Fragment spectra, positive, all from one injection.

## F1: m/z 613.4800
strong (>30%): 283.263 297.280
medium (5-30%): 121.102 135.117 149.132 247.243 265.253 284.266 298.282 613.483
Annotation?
Ion formula probably C39H65O5+. This scan alone may not settle the call. Estimated probability 0.56. Elutes at 12.6 min.
Peaks:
  121.102 C9H13+
  135.117 C10H15+
  149.132 C11H17+
  247.243 C18H31+
  265.253 C18H33O+
  283.263 C18H35O2+
  297.280 C19H37O2+
  613.483 precursor

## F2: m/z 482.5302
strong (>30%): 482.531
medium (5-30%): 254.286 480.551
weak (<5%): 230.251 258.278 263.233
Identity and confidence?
Ion formula probably C32H68NO+. This scan alone may not settle the call. Elutes at 12.6 min.

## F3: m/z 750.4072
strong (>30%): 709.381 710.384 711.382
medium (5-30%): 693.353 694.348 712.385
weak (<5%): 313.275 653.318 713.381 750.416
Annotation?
Tentative formulas, best first: C39H60NO13+ (89% of fragment height). Elutes at 12.6 min.

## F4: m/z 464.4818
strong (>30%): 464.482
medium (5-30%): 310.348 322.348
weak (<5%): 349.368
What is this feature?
Ion formula probably C31H62NO+. Estimated probability 0.66. Elutes at 12.6 min.
Peaks:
  310.348 C21H44N+ loss of C10H18O
  322.348 C22H44N+ loss of C9H18O
  464.482 precursor

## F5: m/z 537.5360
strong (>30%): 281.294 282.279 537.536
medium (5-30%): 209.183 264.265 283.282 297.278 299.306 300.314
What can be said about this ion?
[M+H]+ of C34H68N2O2; a weak lead is N-[2-(hexadecanoylamino)ethyl]hexadecanamide, CCCCCCCCCCCCCCCC(=O)NCCNC(=O)CCCCCCCCCCCCCCC or something close to it. Class: Fatty Acyls. Estimated probability 0.68. Elutes at 12.7 min.
Candidates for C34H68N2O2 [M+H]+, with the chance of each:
  68% N-[2-(hexadecanoylamino)ethyl]hexadecanamide, CCCCCCCCCCCCCCCC(=O)NCCNC(=O)CCCCCCCCCCCCCCC
  32% not listed
Peaks:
  281.294 C18H37N2+
  282.279 C18H36NO+
  297.278 C19H37O2+
  299.306 C18H39N2O+
  537.536 precursor

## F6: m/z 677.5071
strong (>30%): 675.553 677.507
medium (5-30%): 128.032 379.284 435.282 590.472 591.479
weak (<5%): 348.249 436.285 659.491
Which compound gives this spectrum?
Ion C37H70N2NaO7+, likely [M+Na]+ of C37H70N2O7; structure open. Class: Carboxylic acids and derivatives. This scan alone may not settle the call. Estimated probability 0.91. Elutes at 12.7 min.
Candidates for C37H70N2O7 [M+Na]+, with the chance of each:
  43% CC(C)CCCCCCCCCCCC(=O)OC(CCCCCCCCCCCC(C)C)CC(=O)NCC(=O)NC(CO)C(=O)O
  6% NAGlySer 15:0/17:0, CCCCCCCCCCCCCCC(=O)OC(CCCCCCCC)CCCCCCCC(=O)NCC(=O)NC(CO)C(=O)O
  4% CCCC(C)CCCCCCCCCC(CC(=O)NCC(=O)NC(CO)C(=O)O)OC(=O)CCCCCCCCCCCC(C)C
  47% not listed
Peaks:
  128.032 C3H7NNaO3+
  348.249 C19H35NNaO3+
  435.282 C22H40N2NaO5+
  590.472 C34H65NNaO5+ loss of C3H5NO2
  677.507 precursor

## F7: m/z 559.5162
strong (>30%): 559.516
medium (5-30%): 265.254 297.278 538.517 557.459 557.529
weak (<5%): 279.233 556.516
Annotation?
Composition C34H68N2NaO2+; not identified further. Another ion of the same compound would help confirm this. Elutes at 12.7 min.

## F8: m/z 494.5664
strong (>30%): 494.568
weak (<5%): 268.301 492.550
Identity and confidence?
Ion formula probably C34H72N+. This scan alone may not settle the call. Estimated probability 0.82. Elutes at 12.8 min.
Candidates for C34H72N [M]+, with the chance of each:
  5% hexadecyl(trihexyl)azanium, CCCCCCCCCCCCCCCC[N+](CCCCCC)(CCCCCC)CCCCCC
  3% decyl(trioctyl)azanium, CCCCCCCCCC[N+](CCCCCCCC)(CCCCCCCC)CCCCCCCC
  3% didodecyl(dipentyl)azanium, CCCCCCCCCCCC[N+](CCCCC)(CCCCC)CCCCCCCCCCCC
  3% tributyl(docosyl)azanium, CCCCCCCCCCCCCCCCCCCCCC[N+](CCCC)(CCCC)CCCC
  86% not listed
Peaks:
  268.301 C18H38N+
  494.568 precursor

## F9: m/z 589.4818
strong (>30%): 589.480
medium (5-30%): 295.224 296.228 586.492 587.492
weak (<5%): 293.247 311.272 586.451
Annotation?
Composition C35H66NaO5+; not identified further. This scan alone may not settle the call. Elutes at 12.8 min.

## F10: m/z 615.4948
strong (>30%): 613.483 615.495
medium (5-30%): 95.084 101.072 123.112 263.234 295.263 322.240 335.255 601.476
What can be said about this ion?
Ion formula probably C39H67O5+. This scan alone may not settle the call. Elutes at 13.0 min.

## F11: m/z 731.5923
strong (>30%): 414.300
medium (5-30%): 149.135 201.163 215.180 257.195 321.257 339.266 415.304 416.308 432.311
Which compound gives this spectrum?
Ion C44H79N2O6+, likely [M+NH4]+ of C44H75NO6; structure open. Class: Steroids and steroid derivatives. Estimated probability 0.90. Elutes at 13.0 min.
Candidates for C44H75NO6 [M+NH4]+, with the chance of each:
  5% CCCCCCCCC=CCCCCCCCC(=O)OC1CCC2(C)C(C1)CC(O)C1C2CCC2(C)C(C(C)CCC(=O)NCC(=O)O)CCC12 (in silico)
  5% CCCCCCCCC=CCCCCCCCC(=O)OC1CCC2(C)C(CCC3C2CC(O)C2(C)C(C(C)CCC(=O)NCC(=O)O)CCC32)C1 (in silico)
  90% not listed
Peaks:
  201.163 C15H21+
  215.180 C16H23+
  321.257 C24H33+
  414.300 C26H40NO3+
  432.311 C26H42NO4+

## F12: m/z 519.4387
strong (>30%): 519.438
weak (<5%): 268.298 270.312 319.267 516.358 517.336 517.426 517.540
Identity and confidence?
Composition C31H60NaO4+; not identified further. Another ion of the same compound would help confirm this. Elutes at 13.0 min.

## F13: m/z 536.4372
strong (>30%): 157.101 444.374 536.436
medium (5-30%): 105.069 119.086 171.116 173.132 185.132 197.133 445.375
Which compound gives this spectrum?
By mass alone: 173.132 C13H17+, 157.101 C12H13+, 119.086 C9H11+. Elutes at 13.0 min.

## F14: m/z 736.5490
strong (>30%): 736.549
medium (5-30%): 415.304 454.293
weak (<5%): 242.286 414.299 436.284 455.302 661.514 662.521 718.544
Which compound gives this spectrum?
Ion C44H75NNaO6+, likely [M+Na]+ of C44H75NO6; structure open. Estimated probability 0.73. Elutes at 13.0 min.
Candidates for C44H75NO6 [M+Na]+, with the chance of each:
  13% CCCCCCCCC=CCCCCCCCC(=O)OC1CCC2(C)C(CCC3C2CC(O)C2(C)C(C(C)CCC(=O)NCC(=O)O)CCC32)C1 (in silico)
  3% CCCCCCCCC=CCCCCCCCC(=O)OC1CC2CC(O)CCC2(C)C2CCC3(C)C(C(C)CCC(=O)NCC(=O)O)CCC3C12 (in silico)
  84% not listed
Peaks:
  436.284 C26H39NNaO3+
  661.514 C42H70NaO4+ loss of C2H5NO2
  662.521 C42H71NaO4+•
  736.549 precursor

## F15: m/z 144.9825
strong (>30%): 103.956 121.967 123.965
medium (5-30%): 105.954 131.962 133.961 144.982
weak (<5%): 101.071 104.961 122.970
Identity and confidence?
Reads as inorganic or metal-containing ion. Estimated probability 0.80. Elutes at 13.0 min.

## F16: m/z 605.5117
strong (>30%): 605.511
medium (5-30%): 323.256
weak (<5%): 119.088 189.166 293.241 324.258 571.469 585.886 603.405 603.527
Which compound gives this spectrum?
Ion formula probably C36H70NaO5+. Estimated probability 0.69. Elutes at 13.0 min.
Candidates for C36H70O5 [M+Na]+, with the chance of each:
  14% 12-(12-hydroxyoctadecanoyloxy)octadecanoic acid, CCCCCCC(O)CCCCCCCCCCC(=O)OC(CCCCCC)CCCCCCCCCCC(=O)O
  6% 2-(18-hydroxyoctadecanoyloxy)octadecanoic acid, CCCCCCCCCCCCCCCCC(OC(=O)CCCCCCCCCCCCCCCCCO)C(=O)O
  6% 2-(12-hydroxyoctadecanoyloxy)octadecanoic acid, CCCCCCCCCCCCCCCCC(OC(=O)CCCCCCCCCCC(O)CCCCCC)C(=O)O
  4% 12-(7-hydroxyoctadecanoyloxy)octadecanoic acid, CCCCCCCCCCCC(O)CCCCCC(=O)OC(CCCCCC)CCCCCCCCCCC(=O)O
  3% 12-hydroxyoctadecanoyl 12-hydroxyoctadecanoate, CCCCCCC(O)CCCCCCCCCCC(=O)OC(=O)CCCCCCCCCCC(O)CCCCCC
  67% not listed

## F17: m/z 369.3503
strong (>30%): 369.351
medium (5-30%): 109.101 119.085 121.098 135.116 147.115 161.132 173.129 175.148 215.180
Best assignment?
Tentatively Cholesterol, CC(C)CCCC(C)C1CCC2C3CC=C4CC(O)CCC4(C)C3CCC12C (C27H46O, [M+H-H2O]+). Class: Steroids and steroid derivatives. Estimated probability 0.59. Elutes at 13.1 min.
Candidates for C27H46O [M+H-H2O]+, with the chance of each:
  59% Cholesterol, CC(C)CCCC(C)C1CCC2C3CC=C4CC(O)CCC4(C)C3CCC12C
  41% not listed
Peaks:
  109.101 C8H13+
  119.085 C9H11+
  135.116 C10H15+
  161.132 C12H17+
  175.148 C13H19+ loss of C14H26
  215.180 C16H23+ loss of C11H22
  369.351 precursor

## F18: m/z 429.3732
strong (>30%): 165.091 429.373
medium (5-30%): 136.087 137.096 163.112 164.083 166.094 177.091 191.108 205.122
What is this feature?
Ion C29H49O2+, likely [M+H]+ of C29H48O2; structure open. Class: Prenol lipids. Estimated probability 0.72. Elutes at 13.1 min.
Candidates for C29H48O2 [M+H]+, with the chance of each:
  30% C=C(C)CCCC(C)CCCC(C)CCCC1(C)CCc2c(C)c(O)c(C)c(C)c2O1
  3% C=C(C)C(CCC(C)CCCC(C)C)CCC1(C)CCc2c(C)c(O)c(C)c(C)c2O1
  67% not listed
Peaks:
  137.096 C9H13O+
  163.112 C11H15O+
  164.083 C10H12O2+•
  165.091 C10H13O2+
  177.091 C11H13O2+
  191.108 C12H15O2+
  205.122 C13H17O2+
  429.373 precursor

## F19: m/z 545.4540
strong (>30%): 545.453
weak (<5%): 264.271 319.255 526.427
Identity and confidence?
Ion formula probably C33H62NaO4+. Another ion of the same compound would help confirm this. Elutes at 13.1 min.

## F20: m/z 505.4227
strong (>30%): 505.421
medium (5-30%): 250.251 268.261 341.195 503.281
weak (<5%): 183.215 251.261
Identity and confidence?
Composition C30H58NaO4+; not identified further. Another ion of the same compound would help confirm this. Elutes at 13.1 min.

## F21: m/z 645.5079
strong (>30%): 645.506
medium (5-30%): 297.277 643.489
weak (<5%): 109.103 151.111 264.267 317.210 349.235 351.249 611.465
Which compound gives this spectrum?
Ion formula probably C40H69O6+. This scan alone may not settle the call. Elutes at 13.2 min.

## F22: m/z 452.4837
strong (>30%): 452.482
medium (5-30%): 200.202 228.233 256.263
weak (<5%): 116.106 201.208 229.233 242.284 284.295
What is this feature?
[M+H]+ of C30H61NO; a weak lead is N-hexadecyltetradecanamide, CCCCCCCCCCCCCCCCNC(=O)CCCCCCCCCCCCC or something close to it. Class: Fatty Acyls. Estimated probability 0.52. Elutes at 13.2 min.
Candidates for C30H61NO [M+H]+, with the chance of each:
  36% N-hexadecyltetradecanamide, CCCCCCCCCCCCCCCCNC(=O)CCCCCCCCCCCCC
  33% N-octadecyldodecanamide, CCCCCCCCCCCCCCCCCCNC(=O)CCCCCCCCCCC
  11% N-tetradecylhexadecanamide, CCCCCCCCCCCCCCCC(=O)NCCCCCCCCCCCCCC
  20% not listed
Peaks:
  200.202 C12H26NO+
  228.233 C14H30NO+
  242.284 C16H36N+
  256.263 C16H34NO+ loss of C14H28
  284.295 C18H38NO+ loss of C12H24
  452.482 precursor

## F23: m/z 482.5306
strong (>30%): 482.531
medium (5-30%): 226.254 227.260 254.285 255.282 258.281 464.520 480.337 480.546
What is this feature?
Ion C32H68NO+, likely [M+H]+ of C32H67NO; structure open. Estimated probability 0.83. Elutes at 13.2 min.
Candidates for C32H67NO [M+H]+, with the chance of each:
  26% N-hexadecylhexadecan-1-amine oxide, CCCCCCCCCCCCCCCC[NH+]([O-])CCCCCCCCCCCCCCCC
  5% CCCCCCCCCCCCCCCCCC[NH+]([O-])CCCCCCCCCCCCCC (in silico)
  69% not listed
Peaks:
  226.254 C15H32N+
  254.285 C17H36N+
  258.281 C16H36NO+
  464.520 C32H66N+ loss of H2O
  482.531 precursor

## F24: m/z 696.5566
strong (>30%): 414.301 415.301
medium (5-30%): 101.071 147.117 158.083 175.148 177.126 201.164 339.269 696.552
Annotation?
Ion formula probably C44H74NO5+. Estimated probability 0.81. Elutes at 13.2 min.
Peaks:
  147.117 C11H15+
  175.148 C13H19+
  177.126 C12H17O+
  201.164 C15H21+
  339.269 C24H35O+
  414.301 C26H40NO3+
  696.552 precursor

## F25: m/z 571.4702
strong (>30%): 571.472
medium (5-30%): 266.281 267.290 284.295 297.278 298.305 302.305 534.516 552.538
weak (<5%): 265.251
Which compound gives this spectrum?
Composition C35H64NaO4+; not identified further. Another ion of the same compound would help confirm this. Elutes at 13.3 min.

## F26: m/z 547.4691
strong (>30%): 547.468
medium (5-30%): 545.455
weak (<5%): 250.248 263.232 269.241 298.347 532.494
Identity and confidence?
Ion formula probably C33H64NaO4+. Another ion of the same compound would help confirm this. Elutes at 13.3 min.

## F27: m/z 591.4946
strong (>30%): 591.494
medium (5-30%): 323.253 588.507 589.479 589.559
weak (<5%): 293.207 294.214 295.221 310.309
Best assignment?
Ion formula probably C35H68NaO5+. This scan alone may not settle the call. Elutes at 13.4 min.

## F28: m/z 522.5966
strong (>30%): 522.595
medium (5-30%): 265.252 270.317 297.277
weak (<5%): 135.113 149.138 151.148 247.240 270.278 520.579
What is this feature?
Ion formula probably C36H76N+. Elutes at 13.4 min.

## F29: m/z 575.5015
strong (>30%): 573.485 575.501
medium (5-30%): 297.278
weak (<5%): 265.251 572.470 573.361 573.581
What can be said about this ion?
Ion formula probably C35H68NaO4+. This scan alone may not settle the call. Elutes at 13.4 min.

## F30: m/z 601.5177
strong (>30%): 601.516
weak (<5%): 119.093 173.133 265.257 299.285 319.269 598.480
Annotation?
Ion formula probably C37H70NaO4+. This scan alone may not settle the call. Elutes at 13.4 min.

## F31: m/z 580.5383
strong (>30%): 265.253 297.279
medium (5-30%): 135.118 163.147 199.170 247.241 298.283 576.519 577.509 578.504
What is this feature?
By mass alone: 135.118 C10H15+. Elutes at 13.5 min.

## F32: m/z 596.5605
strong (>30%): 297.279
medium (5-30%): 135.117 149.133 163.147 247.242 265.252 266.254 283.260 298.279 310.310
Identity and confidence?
Ion C37H74NO4+, likely [M+NH4]+ of C37H70O4; structure open. Estimated probability 0.79. Elutes at 13.5 min.
Peaks:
  135.117 C10H15+
  149.133 C11H17+
  163.147 C12H19+
  247.242 C18H31+
  265.252 C18H33O+
  297.279 C19H37O2+
  310.310 C20H40NO+

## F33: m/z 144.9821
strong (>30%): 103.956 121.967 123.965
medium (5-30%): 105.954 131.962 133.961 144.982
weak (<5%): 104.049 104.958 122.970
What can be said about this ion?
Reads as inorganic or metal-containing ion. Estimated probability 0.80. Elutes at 13.5 min.

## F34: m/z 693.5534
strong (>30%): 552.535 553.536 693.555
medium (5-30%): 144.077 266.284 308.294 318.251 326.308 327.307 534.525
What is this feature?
Likely the lipid PE-Cer 35:0;O3 (C37H77N2O7P, [M+H]+). Estimated probability 0.89. Elutes at 13.6 min.
Peaks:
  266.284 C18H36N+
  308.294 C20H38NO+
  534.525 C35H68NO2+ loss of C2H10NO5P
  552.535 C35H70NO3+ loss of C2H8NO4P
  693.555 precursor

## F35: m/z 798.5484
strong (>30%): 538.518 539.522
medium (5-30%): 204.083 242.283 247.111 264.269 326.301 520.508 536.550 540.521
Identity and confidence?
Likely the lipid PI-Cer 34:0;O3 (C40H80NO12P, [M+H]+). Estimated probability 0.70. Elutes at 13.6 min.
Peaks:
  242.283 C16H36N+
  264.269 C18H34N+
  520.508 C34H66NO2+
  538.518 C34H68NO3+

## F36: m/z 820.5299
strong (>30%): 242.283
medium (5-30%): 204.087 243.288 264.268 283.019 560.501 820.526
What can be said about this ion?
Likely the lipid PI-Cer 34:0;O3 (C40H80NO12P, [M+Na]+). Another ion of the same compound would help confirm this. Estimated probability 0.70. Elutes at 13.6 min.
Peaks:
  204.087 C8H14NO5+
  242.283 C16H36N+
  283.019 C6H13NaO9P+
  820.526 precursor

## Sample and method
Source: Homo sapiens
Mass spectrometer: maXis
Study design: Fecal samples from people with cystic fibrosis were profiled by LC-MS for GNPS analysis.
This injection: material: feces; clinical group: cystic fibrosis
Study: CF Fecal study
Tags: cystic fibrosis, fecal
